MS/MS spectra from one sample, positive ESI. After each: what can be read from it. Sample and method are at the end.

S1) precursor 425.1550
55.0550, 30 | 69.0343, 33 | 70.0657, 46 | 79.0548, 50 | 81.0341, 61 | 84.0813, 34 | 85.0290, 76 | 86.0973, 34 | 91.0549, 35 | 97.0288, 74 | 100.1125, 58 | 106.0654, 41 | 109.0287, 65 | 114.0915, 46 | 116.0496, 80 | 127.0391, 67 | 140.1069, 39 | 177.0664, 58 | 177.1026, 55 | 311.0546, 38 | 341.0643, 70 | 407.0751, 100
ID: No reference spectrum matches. Formula: undetermined. Fragments with one fitting formula: 140.1069 C8H14NO+, 127.0391 C6H7O3+, 116.0496 C8H6N+, 114.0915 C6H12NO+, 109.0287 C6H5O2+, 106.0654 C7H8N+, 100.1125 C6H14N+, 97.0288 C5H5O2+, 85.0290 C4H5O2+, 84.0813 C5H10N+, 81.0341 C5H5O+, 79.0548 C6H7+, 70.0657 C4H8N+. Commonly read as 84.0813 (lysine or pipecolate immonium), 70.0657 (proline immonium), though other structures fit. CE 27.5.

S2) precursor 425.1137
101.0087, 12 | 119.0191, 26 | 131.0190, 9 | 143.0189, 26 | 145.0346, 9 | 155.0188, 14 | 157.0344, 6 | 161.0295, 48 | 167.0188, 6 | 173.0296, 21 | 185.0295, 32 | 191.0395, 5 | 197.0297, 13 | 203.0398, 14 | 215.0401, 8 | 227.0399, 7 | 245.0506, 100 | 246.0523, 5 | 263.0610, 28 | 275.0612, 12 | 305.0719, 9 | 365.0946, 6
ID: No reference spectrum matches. Formula candidates: C20H22N2NaO5S+, score 0.14. Precursor loses C6H10O5 to 263.0610, C6H12O6 to 245.0506, C12H20O10 to 101.0087. CE 27.5.

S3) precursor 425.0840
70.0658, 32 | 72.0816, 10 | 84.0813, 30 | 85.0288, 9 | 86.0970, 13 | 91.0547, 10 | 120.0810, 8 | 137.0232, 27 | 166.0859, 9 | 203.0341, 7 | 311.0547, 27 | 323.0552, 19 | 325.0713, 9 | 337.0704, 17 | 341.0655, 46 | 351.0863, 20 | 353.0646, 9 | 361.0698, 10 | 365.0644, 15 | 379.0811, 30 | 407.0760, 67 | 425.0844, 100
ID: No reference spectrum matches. Formula: undetermined. Precursor loses C2H4O2 to 365.0644, CH2O2 + H2O to 361.0698. Fragments with one fitting formula: 137.0232 C7H5O3+, 120.0810 C8H10N+, 91.0547 C7H7+, 86.0970 C5H12N+, 85.0288 C4H5O2+, 84.0813 C5H10N+. Commonly read as 91.0547 (benzyl or tropylium), 86.0970 (leucine or isoleucine immonium), 84.0813 (lysine or pipecolate immonium), though other structures fit. CE 27.5.

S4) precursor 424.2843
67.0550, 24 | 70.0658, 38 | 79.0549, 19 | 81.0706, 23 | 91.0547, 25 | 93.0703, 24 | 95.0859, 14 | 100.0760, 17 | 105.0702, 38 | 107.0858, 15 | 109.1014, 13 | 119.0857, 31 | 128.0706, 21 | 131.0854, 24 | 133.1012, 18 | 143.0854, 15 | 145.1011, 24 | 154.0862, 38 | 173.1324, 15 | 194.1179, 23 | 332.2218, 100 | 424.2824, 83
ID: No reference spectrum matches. Formula: undetermined. Fragments with one fitting formula: 173.1324 C13H17+, 154.0862 C8H12NO2+, 145.1011 C11H13+, 143.0854 C11H11+, 133.1012 C10H13+, 131.0854 C10H11+, 128.0706 C6H10NO2+, 119.0857 C9H11+, 109.1014 C8H13+, 107.0858 C8H11+, 105.0702 C8H9+, 100.0760 C5H10NO+, 95.0859 C7H11+, 93.0703 C7H9+, 91.0547 C7H7+. Commonly read as 91.0547 (benzyl or tropylium), though other structures fit. CE 27.5.

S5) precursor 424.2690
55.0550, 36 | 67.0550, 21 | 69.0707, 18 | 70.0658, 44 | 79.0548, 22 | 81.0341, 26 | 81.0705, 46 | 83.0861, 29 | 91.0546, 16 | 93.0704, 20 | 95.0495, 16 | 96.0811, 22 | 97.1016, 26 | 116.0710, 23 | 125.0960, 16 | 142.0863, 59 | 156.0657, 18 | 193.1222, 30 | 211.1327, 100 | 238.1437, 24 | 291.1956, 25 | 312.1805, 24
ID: Ion formula probably C23H38NO6+. CE 27.5.
Peak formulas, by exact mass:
- 55.0550: C4H7+
- 67.0550: C5H7+
- 69.0707: C5H9+
- 70.0658: C4H8N+
- 79.0548: C6H7+
- 81.0341: C5H5O+
- 81.0705: C6H9+
- 83.0861: C6H11+
- 91.0546: C7H7+
- 93.0704: C7H9+
- 95.0495: C6H7O+
- 96.0811: C6H10N+
- 97.1016: C7H13+
- 116.0710: C5H10NO2+
- 125.0960: C8H13O+
- 142.0863: C7H12NO2+
- 156.0657: C7H10NO3+
- 193.1222: C12H17O2+
- 211.1327: C12H19O3+
- 238.1437: C13H20NO3+ loss of C10H18O3
- 291.1956: C18H27O3+ loss of C5H11NO3
- 312.1805: C16H26NO5+ loss of C7H12O

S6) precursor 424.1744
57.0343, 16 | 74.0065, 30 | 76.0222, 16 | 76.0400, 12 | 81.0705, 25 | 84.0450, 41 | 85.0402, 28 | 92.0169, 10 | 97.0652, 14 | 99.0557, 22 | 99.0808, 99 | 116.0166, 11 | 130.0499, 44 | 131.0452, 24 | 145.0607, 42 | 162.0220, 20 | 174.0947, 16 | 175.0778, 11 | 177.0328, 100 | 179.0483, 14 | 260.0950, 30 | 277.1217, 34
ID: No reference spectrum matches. Formula candidates: C16H30N3O8S+, score 0.22. Fragments with one fitting formula: 145.0607 C5H9N2O3+, 130.0499 C5H8NO3+, 99.0808 C6H11O+, 99.0557 C4H7N2O+, 97.0652 C6H9O+, 85.0402 C3H5N2O+, 84.0450 C4H6NO+, 81.0705 C6H9+. Commonly read as 84.0450 (glutamate or glutamine fragment), though other structures fit. CE 27.5.

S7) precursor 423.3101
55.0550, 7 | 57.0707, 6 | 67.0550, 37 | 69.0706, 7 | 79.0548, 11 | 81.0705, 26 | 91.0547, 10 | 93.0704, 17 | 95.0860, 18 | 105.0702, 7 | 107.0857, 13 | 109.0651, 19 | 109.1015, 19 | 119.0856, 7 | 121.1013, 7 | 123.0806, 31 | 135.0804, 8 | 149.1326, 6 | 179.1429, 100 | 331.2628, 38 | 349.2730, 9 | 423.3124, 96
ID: Ion C25H43O5+, likely [M+H]+ of C25H42O5; structure open. CE 27.5.
Chance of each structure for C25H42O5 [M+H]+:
- CCCCCc1oc(C=CCCCCCCCCC(=O)OCC(O)CO)c(C)c1C (in silico) 16%
- something else 84%
Peak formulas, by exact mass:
- 55.0550: C4H7+
- 57.0707: C4H9+
- 67.0550: C5H7+
- 69.0706: C5H9+
- 79.0548: C6H7+
- 81.0705: C6H9+
- 91.0547: C7H7+
- 93.0704: C7H9+
- 95.0860: C7H11+
- 105.0702: C8H9+
- 107.0857: C8H11+
- 109.0651: C7H9O+
- 109.1015: C8H13+
- 119.0856: C9H11+
- 121.1013: C9H13+
- 123.0806: C8H11O+
- 135.0804: C9H11O+
- 149.1326: C11H17+
- 179.1429: C12H19O+
- 423.3124: C25H43O5+ precursor

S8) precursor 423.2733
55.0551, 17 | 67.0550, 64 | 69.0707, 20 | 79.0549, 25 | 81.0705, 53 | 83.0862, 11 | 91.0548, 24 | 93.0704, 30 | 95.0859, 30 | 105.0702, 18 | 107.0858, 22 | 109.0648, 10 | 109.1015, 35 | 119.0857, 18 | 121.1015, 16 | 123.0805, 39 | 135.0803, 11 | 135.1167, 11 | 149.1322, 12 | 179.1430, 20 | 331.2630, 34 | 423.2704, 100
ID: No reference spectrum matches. Formula: undetermined. Fragments with one fitting formula: 135.1167 C10H15+, 135.0803 C9H11O+, 123.0805 C8H11O+, 121.1015 C9H13+, 119.0857 C9H11+, 109.1015 C8H13+, 109.0648 C7H9O+, 107.0858 C8H11+, 105.0702 C8H9+, 95.0859 C7H11+, 93.0704 C7H9+, 91.0548 C7H7+, 83.0862 C6H11+, 81.0705 C6H9+. Commonly read as 91.0548 (benzyl or tropylium), though other structures fit. CE 27.5.

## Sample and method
Organism listed for the study: Passiflora edulis
Instrument: Q Exactive
Data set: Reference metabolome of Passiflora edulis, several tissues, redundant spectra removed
